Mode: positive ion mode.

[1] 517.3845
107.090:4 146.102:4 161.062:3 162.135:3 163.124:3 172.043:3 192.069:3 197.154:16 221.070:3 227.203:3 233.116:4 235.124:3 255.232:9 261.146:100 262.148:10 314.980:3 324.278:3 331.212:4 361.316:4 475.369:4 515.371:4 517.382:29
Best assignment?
Likely formula C30H54O5 ([M+Na]+, ion C30H54NaO5+). This scan alone may not settle the call. tR 9.8 min.
Peak assignments: 233.116: C14H17O3+; 255.232: C16H31O2+; 261.146: C14H22NaO3+; 517.382: C30H54NaO5+ precursor

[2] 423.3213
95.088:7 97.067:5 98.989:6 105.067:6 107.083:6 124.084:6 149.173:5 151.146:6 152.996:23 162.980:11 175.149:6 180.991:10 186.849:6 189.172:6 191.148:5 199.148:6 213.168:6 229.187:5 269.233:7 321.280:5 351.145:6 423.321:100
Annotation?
Tentative composition C27H44NaO2+. This ion alone may not settle the call. tR 9.4 min.

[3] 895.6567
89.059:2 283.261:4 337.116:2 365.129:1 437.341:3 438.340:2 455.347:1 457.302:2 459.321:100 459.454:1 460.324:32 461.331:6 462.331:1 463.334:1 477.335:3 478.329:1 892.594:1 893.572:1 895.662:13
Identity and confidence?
Tentative composition C60H88NaO4+. tR 9.4 min.
Peak assignments: 459.321: C30H44NaO2+; 895.662: C60H88NaO4+ precursor

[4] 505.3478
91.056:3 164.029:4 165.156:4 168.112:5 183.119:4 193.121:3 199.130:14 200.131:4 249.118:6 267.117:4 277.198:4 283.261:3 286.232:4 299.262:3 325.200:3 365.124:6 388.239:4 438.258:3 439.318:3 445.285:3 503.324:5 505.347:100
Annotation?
Tentative composition C28H50NaO6+. This scan alone may not settle the call. tR 9.4 min.

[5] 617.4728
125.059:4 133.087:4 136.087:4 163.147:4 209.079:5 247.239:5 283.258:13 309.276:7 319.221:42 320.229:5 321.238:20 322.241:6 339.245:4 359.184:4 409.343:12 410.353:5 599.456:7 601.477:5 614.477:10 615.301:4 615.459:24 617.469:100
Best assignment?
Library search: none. No formula scored well. Fragments with one fitting formula: 163.147 C12H19+. tR 9.8 min.

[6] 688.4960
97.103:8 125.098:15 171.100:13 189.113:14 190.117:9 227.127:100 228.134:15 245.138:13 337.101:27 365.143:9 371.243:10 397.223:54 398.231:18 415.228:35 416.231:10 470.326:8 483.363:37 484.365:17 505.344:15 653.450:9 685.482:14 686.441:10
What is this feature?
Composition C37H70NO10+; not identified further. This scan alone may not settle the call. tR 9.5 min.

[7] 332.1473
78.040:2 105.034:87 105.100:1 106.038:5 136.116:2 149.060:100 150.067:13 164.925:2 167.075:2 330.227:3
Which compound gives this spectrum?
[M+NH4]+ of C18H18O5; probably Diethylene glycol dibenzoate, O=C(OCCOCCOC(=O)c1ccccc1)c1ccccc1 or a near isomer. Likely class: Benzene and substituted derivatives. tR 9.3 min.
Ranked candidates for C18H18O5 [M+NH4]+: Diethylene glycol dibenzoate, O=C(OCCOCCOC(=O)c1ccccc1)c1ccccc1: 0.48; none of these: 0.52
Peak assignments: 105.034: C7H5O+; 149.060: C9H9O2+ (C9H13NO3 lost); 150.067: C9H10O2+•

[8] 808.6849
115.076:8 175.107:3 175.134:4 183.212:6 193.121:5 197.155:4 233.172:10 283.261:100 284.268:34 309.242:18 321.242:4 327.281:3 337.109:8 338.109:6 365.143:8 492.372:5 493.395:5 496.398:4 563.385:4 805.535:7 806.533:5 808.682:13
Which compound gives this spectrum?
[M+NH4]+ of C45H90O10; a weak lead is CCCCCCCCCCCCCCCC(=O)OCCOCCOCCOCCOCCOCCOCCOCCOCCCCCCCCCCCCC or something close to it. This scan alone may not settle the call. tR 9.9 min.
Ranked candidates for C45H90O10 [M+NH4]+: CCCCCCCCCCCCCCCC(=O)OCCOCCOCCOCCOCCOCCOCCOCCOCCCCCCCCCCCCC: 0.57; none of these: 0.43
Peak assignments: 115.076: C6H11O2+; 193.121: C12H17O2+; 283.261: C18H35O2+; 309.242: C19H33O3+; 321.242: C20H33O3+; 808.682: C45H94NO10+ precursor

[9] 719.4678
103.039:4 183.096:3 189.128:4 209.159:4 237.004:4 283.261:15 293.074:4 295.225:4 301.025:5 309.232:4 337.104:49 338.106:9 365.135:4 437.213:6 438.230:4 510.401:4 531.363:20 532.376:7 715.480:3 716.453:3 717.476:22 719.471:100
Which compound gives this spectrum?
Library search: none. No formula scored well. Fragments with one fitting formula: 103.039 C4H7O3+. tR 9.6 min.

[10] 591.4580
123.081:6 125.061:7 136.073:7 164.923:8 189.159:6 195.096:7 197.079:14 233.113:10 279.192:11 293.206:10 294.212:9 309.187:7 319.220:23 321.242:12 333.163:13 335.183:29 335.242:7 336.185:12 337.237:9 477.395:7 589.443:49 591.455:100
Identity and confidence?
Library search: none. No formula scored well. Fragments with one fitting formula: 123.081 C8H11O+. tR 9.6 min.

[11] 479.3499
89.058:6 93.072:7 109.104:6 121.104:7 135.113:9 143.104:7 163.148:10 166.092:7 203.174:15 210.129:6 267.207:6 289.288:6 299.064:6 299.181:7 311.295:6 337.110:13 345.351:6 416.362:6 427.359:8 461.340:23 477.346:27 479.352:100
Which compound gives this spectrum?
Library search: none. No formula scored well. Mass differences fit H2O to 461.340. Fragments with one fitting formula: 163.148 C12H19+, 135.113 C5H15N2O2+. tR 9.6 min.

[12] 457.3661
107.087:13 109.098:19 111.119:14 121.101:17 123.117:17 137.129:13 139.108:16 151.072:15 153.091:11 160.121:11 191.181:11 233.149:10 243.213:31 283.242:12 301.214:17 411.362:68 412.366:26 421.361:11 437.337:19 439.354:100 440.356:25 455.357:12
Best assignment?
Composition C30H49O3+; not identified further. tR 9.5 min.

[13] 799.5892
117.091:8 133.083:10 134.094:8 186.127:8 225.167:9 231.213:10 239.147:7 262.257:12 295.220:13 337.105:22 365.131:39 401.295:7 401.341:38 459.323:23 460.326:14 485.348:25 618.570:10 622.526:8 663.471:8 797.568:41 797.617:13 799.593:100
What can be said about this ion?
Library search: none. No formula scored well. Fragments with one fitting formula: 117.091 C6H13O2+. tR 9.5 min.

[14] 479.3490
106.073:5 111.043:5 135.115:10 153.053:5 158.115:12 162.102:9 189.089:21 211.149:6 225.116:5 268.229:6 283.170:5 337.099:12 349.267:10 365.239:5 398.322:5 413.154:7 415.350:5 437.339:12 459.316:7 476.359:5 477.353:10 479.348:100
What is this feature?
Tentative composition C30H48NaO3+. tR 9.5 min.

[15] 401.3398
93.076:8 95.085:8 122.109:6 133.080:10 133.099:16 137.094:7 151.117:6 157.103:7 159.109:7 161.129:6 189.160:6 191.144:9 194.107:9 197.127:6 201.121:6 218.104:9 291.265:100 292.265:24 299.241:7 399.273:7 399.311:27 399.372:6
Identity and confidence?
Tentative composition C27H45O2+. Some main peaks are unassigned, so the spectrum may be mixed. tR 9.4 min.

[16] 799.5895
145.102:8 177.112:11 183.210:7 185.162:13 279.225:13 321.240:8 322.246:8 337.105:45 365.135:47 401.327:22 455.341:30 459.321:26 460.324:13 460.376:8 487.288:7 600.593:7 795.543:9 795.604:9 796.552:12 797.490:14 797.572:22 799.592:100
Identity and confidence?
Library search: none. No formula scored well. tR 9.5 min.

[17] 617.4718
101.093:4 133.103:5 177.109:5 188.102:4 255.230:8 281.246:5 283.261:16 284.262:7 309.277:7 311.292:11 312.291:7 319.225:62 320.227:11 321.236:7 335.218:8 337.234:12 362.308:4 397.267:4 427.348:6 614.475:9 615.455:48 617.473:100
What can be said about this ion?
Tentative composition C36H66NaO6+. This scan alone may not settle the call. tR 9.9 min.
Peak assignments: 255.230: C16H31O2+; 281.246: C18H33O2+; 311.292: C20H39O2+; 335.218: C18H32NaO4+; 337.234: C18H34NaO4+; 617.473: C36H66NaO6+ precursor

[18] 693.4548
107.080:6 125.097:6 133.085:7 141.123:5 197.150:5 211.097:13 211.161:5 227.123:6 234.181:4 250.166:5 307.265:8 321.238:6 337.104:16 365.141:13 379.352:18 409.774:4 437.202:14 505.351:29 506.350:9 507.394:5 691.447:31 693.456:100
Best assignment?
Tentative composition C37H66NaO10+. This ion alone may not settle the call. tR 9.5 min.

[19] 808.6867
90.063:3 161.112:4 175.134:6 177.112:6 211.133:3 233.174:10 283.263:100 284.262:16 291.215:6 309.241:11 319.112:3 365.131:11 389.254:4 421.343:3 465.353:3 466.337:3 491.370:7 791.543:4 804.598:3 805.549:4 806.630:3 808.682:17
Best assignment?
[M+NH4]+ of C45H90O10; a weak lead is CCCCCCCCCCCCCCCC(=O)OCCOCCOCCOCCOCCOCCOCCOCCOCCCCCCCCCCCCC or something close to it. This scan alone may not settle the call. tR 9.9 min.
Ranked candidates for C45H90O10 [M+NH4]+: CCCCCCCCCCCCCCCC(=O)OCCOCCOCCOCCOCCOCCOCCOCCOCCCCCCCCCCCCC: 0.51; none of these: 0.49
Peak assignments: 233.174: C12H25O4+; 283.263: C18H35O2+; 291.215: C15H31O5+; 309.241: C19H33O3+; 808.682: C45H94NO10+ precursor

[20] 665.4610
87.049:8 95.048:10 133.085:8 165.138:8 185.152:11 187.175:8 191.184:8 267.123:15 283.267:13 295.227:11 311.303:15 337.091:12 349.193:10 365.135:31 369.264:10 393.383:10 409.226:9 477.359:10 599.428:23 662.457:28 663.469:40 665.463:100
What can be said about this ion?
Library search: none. No formula scored well. Fragments with one fitting formula: 165.138 C10H17N2+. tR 9.6 min.

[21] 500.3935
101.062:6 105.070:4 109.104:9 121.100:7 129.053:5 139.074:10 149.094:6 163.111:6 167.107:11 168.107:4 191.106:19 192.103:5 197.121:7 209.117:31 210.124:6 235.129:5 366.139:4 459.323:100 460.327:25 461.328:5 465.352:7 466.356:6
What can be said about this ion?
Tentative composition C28H54NO6+. This ion alone may not settle the call. Some main peaks are unassigned, so the spectrum may be mixed. tR 9.4 min.

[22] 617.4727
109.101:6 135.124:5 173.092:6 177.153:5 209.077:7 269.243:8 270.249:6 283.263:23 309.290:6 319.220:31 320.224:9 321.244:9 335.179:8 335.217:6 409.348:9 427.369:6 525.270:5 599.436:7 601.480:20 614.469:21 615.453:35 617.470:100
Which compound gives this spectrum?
Tentative composition C36H66NaO6+. This scan alone may not settle the call. tR 9.8 min.

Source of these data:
Organism: Homo sapiens
Mass spectrometer: maXis
Study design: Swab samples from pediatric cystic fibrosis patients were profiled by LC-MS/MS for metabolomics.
Clinical group: pediatric cystic fibrosis
Method: maXis LC-MS/MS
Data set: Pediatric CF samples
Keywords: Cystic fibrosis, pediatric
MassIVE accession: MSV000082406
